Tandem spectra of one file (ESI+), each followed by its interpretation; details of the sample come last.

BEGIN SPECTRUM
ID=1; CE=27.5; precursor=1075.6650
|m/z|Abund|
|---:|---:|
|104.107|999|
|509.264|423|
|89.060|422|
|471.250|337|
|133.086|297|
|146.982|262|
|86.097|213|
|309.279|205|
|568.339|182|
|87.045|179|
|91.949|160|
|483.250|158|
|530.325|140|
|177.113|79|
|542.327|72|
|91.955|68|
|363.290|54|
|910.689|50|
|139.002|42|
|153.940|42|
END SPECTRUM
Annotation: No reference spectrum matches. Formula: undetermined. Low-mass fragments fit 104.107 C5H14NO+, 89.060 C4H9O2+, 87.045 C4H7O2+, 86.097 C5H12N+. Retention time: 169 s.

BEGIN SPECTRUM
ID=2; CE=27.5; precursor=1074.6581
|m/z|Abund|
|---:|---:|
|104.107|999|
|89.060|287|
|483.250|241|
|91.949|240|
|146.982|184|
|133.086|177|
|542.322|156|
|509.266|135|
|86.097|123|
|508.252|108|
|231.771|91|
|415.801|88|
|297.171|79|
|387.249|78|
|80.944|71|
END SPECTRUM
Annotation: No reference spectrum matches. Formula: undetermined. Low-mass fragments fit 104.107 C5H14NO+, 89.060 C4H9O2+, 86.097 C5H12N+. Retention time: 169 s.

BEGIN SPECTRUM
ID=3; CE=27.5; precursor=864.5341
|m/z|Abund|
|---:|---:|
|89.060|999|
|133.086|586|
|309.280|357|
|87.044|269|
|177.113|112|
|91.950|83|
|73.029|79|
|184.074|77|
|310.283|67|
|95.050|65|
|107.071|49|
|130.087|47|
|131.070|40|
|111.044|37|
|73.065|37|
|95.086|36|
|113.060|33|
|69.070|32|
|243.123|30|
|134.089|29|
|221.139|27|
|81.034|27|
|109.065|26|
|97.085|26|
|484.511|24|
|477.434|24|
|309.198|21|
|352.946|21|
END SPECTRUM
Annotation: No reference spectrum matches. Formula: undetermined. Low-mass fragments fit 89.060 C4H9O2+, 87.044 C4H7O2+, 73.029 C3H5O2+. Retention time: 169 s.

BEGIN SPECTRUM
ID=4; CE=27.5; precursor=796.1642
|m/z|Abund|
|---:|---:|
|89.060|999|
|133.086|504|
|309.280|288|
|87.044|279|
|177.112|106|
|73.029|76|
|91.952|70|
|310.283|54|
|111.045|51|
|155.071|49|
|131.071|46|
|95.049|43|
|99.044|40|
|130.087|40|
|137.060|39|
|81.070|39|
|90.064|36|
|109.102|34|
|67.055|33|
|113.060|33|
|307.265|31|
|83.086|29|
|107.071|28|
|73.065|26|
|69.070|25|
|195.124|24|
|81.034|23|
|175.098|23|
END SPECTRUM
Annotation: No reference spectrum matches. Formula: undetermined. Low-mass fragments fit 89.060 C4H9O2+, 87.044 C4H7O2+, 73.029 C3H5O2+. The spectrum may be mixed. Retention time: 169 s.

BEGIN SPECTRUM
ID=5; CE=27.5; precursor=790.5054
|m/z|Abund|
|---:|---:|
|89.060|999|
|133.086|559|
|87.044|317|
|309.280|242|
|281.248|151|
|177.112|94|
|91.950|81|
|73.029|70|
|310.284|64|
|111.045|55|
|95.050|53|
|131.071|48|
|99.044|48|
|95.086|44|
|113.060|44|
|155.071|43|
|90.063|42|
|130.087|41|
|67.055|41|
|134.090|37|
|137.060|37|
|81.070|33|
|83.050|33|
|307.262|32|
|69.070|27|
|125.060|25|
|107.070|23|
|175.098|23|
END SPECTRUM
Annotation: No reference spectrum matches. Formula: undetermined. Low-mass fragments fit 89.060 C4H9O2+, 87.044 C4H7O2+, 73.029 C3H5O2+. Retention time: 169 s.

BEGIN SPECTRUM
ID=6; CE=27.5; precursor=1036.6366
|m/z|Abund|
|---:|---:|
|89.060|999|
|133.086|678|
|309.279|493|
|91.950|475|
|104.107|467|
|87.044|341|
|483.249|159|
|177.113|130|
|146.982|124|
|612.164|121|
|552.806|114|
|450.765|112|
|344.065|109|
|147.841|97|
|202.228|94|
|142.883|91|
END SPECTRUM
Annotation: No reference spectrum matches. Formula: undetermined. Low-mass fragments fit 104.107 C5H14NO+, 89.060 C4H9O2+, 87.044 C4H7O2+. Retention time: 169 s.

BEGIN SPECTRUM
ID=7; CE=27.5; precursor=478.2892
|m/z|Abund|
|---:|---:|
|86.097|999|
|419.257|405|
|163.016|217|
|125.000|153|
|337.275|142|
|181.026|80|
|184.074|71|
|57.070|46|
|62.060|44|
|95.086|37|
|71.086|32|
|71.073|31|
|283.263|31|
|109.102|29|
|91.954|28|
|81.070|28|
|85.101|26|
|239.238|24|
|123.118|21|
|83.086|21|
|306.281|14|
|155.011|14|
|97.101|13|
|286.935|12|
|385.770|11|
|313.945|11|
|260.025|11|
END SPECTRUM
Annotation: Ion formula probably C23H45NO7P+. The spectrum may be mixed. Retention time: 171 s.
Peak formulas, by exact mass: 57.070 C4H9+ | 62.060 C2H8NO+ | 86.097 C5H12N+ | 125.000 C2H6O4P+ | 163.016 C5H8O4P+ | 181.026 C5H10O5P+ | 184.074 C5H15NO4P+ | 337.275 C21H37O3+ | 419.257 C21H40O6P+ (C2H5NO lost)

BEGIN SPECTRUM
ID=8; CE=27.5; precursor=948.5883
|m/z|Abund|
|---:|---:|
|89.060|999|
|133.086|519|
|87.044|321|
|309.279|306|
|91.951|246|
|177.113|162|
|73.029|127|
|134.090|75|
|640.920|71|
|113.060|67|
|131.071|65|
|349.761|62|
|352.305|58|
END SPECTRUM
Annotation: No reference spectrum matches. Formula: undetermined. Low-mass fragments fit 89.060 C4H9O2+, 87.044 C4H7O2+, 73.029 C3H5O2+. Retention time: 172 s.

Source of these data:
Species: Mus musculus
Acquired on: Thermo Q Exactive Orbitrap
Study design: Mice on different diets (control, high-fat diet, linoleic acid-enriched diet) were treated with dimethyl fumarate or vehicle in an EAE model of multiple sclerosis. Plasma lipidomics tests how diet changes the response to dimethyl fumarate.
Sample: medium: linoleic acid-enriched diet; treatment: dimethyl fumarate; material: blood plasma; diet: LA; chromatography: Reversed phase; Thermo Acclaim C30 (150 x 2.1mm,3um)
Study: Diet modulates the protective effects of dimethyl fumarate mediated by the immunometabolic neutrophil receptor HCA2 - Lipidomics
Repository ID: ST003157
